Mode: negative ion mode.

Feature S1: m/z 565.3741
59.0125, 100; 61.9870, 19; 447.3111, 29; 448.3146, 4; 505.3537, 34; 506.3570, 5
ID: Ion formula C32H53O8-; adduct and structure open. Energy setting: 27.5.

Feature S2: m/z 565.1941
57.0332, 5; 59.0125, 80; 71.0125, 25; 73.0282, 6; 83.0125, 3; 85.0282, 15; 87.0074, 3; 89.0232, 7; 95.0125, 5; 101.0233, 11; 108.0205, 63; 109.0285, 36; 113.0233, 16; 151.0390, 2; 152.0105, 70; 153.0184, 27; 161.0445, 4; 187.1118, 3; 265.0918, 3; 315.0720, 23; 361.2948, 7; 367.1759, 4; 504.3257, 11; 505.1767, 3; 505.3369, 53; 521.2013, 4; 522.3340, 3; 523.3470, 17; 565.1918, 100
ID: Fragments with one fitting formula: 108.0205 C4H2N3O-. Candidate ion formulas, none certain: C28H29N4O9- (score 0.08, explains 80%). Energy setting: 27.5.

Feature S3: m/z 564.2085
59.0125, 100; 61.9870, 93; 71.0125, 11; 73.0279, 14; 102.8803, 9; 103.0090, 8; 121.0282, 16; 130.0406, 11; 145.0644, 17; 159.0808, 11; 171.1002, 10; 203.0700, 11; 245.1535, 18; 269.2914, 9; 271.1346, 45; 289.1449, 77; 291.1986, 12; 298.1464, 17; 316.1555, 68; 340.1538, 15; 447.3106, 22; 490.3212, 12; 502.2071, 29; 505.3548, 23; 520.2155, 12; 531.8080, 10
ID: Tentative composition C27H34NO12-. Energy setting: 27.5.

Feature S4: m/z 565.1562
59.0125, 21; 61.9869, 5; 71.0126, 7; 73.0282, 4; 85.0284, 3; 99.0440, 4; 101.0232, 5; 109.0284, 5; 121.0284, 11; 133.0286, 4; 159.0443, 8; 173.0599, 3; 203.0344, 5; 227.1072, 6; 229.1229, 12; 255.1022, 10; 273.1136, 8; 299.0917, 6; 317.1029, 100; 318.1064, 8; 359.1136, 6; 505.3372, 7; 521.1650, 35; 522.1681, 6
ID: C26H29O14-; most likely C26H30O14 as [M-H]-. No structure assigned. Energy setting: 27.5.
Fragment ions: 359.1136: C19H19O7-; 317.1029: C17H17O6-; 273.1136: C16H17O4-; 255.1022: C16H15O3-; 229.1229: C15H17O2-; 227.1072: C15H15O2-; 203.0344: C11H7O4-

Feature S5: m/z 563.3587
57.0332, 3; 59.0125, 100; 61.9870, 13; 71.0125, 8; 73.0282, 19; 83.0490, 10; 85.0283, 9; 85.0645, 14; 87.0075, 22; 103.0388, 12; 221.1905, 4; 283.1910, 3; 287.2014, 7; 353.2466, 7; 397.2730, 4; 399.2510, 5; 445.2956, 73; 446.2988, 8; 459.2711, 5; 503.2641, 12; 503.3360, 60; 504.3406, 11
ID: Ion formula C32H51O8-; adduct and structure open. Energy setting: 27.5.

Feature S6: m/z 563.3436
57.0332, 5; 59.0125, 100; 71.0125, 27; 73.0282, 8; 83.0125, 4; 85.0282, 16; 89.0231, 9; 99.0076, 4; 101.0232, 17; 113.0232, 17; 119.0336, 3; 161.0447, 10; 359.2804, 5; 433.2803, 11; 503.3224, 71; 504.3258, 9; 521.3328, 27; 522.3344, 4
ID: Losses from the precursor: C2H2O to 521.3328, C2H4O2 to 503.3224. Energy setting: 27.5.

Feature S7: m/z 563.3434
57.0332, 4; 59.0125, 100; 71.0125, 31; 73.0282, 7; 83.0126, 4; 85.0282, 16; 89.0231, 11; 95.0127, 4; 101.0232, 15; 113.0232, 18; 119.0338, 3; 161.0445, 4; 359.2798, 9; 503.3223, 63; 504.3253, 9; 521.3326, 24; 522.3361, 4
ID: Losses from the precursor: C2H2O to 521.3326, C2H4O2 to 503.3223. Energy setting: 27.5.

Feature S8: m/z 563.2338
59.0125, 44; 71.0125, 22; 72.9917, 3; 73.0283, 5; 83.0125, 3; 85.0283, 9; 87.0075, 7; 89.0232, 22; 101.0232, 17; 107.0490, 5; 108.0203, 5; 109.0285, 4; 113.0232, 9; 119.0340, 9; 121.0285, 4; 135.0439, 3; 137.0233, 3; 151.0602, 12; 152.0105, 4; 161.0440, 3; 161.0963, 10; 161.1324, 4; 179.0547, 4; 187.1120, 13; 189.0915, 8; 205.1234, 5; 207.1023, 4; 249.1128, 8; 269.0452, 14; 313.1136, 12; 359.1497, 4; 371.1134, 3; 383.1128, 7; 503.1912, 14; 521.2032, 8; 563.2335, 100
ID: Fragments with one fitting formula: 108.0203 C4H2N3O-. Candidate ion formulas, none certain: C30H35N4O5S- (score 0.09, explains 96%). Energy setting: 27.5.

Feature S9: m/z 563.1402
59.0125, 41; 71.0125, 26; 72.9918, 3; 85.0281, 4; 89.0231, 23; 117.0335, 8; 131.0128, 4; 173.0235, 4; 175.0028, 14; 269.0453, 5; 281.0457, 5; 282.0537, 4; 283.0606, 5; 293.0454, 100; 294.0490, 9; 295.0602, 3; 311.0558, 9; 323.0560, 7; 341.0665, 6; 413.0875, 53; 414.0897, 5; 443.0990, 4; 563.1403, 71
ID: [M-H]- of C26H28O14; a weak lead is O=c1cc(-c2ccc(O)cc2)oc2c(C3OC(CO)C(O)C(O)C3OC3OCC(O)C(O)C3O)c(O)cc(O)c12 or something close to it. Energy setting: 27.5.
Possible structures for C26H28O14 [M-H]- (probability): O=c1cc(-c2ccc(O)cc2)oc2c(C3OC(CO)C(O)C(O)C3OC3OCC(O)C(O)C3O)c(O)cc(O)c12 10%; Isovitexin 2''-O-arabinoside, O=c1cc(-c2ccc(O)cc2)oc2cc(O)c(C3OC(CO)C(O)C(O)C3OC3OCC(O)C(O)C3O)c(O)c12 6%; none of these 84%
Fragment ions: 563.1403: precursor; 443.0990: C22H19O10-; 413.0875: C21H17O9-; 341.0665: C18H13O7-; 323.0560: C18H11O6-; 311.0558: C17H11O6-; 293.0454: C17H9O5-; 283.0606: C16H11O5-; 281.0457: C16H9O5-; 269.0453: C15H9O5-

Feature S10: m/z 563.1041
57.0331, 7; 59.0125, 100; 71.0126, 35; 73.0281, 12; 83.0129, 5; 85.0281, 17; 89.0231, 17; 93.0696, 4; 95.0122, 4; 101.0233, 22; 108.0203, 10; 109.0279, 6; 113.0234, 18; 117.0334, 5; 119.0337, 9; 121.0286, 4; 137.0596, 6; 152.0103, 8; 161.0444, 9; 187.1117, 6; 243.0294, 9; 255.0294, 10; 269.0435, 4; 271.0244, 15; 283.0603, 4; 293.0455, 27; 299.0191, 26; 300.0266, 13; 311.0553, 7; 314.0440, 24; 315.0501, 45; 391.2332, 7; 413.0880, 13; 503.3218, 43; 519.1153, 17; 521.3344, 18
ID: Losses from the precursor: CO2 to 519.1153. Fragments with one fitting formula: 108.0203 C4H2N3O-. Energy setting: 27.5.

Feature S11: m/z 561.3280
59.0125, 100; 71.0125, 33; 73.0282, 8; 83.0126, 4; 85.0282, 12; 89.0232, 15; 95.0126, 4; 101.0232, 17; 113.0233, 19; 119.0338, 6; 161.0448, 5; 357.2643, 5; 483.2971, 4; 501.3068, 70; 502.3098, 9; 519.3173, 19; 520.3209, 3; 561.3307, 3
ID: Losses from the precursor: C2H2O to 519.3173, C2H4O2 to 501.3068. Energy setting: 27.5.

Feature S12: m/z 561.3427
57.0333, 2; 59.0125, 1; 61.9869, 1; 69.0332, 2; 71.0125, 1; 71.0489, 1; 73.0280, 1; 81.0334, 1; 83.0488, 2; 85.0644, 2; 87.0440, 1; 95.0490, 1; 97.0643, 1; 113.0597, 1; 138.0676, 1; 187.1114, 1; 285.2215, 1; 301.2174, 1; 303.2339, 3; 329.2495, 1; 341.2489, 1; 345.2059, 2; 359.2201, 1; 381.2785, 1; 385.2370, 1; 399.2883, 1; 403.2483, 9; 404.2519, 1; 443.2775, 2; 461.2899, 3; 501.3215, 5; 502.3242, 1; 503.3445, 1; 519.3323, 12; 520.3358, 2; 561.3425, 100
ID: Ion formula C32H49O8-; adduct and structure open. Energy setting: 27.5.

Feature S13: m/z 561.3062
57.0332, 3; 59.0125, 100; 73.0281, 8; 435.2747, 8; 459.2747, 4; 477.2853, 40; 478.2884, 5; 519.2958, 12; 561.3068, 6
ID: C31H45O9-; most likely C31H46O9 as [M-H]-. No structure assigned. Energy setting: 27.5.

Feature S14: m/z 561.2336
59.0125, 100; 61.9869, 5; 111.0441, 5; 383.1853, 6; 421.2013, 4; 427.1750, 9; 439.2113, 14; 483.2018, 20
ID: Tentative composition C29H37O11-. Energy setting: 27.5.

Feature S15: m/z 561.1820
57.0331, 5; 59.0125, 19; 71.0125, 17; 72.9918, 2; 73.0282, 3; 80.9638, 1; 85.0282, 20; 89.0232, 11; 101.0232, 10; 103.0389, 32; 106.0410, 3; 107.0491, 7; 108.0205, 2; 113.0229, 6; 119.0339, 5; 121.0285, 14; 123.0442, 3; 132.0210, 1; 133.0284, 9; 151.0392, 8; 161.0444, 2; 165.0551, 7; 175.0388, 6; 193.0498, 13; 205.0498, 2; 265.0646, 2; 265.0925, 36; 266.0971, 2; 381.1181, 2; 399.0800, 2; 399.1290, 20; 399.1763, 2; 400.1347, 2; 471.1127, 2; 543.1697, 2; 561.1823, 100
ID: Losses from the precursor: C6H10O5 to 399.1290. Fragments with one fitting formula: 108.0205 C4H2N3O-, 106.0410 C5H4N3-. Energy setting: 27.5.

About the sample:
Source given for the study: Citrus trifoliata
Mass spectrometer: Q Exactive
Project: Reference metabolome of Citrus trifoliata, several tissues, redundant spectra removed
